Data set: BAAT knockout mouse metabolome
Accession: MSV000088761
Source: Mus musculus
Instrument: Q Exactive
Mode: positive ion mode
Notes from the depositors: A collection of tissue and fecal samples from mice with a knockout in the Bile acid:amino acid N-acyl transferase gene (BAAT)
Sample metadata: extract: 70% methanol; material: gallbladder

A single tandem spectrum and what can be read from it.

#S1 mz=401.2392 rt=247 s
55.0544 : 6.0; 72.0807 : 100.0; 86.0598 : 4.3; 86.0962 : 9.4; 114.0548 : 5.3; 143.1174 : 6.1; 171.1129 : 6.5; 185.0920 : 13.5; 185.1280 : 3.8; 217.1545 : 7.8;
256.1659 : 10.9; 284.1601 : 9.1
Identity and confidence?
Best ion formula, uncertain: C18H33N4O6+. Estimated probability 0.76.
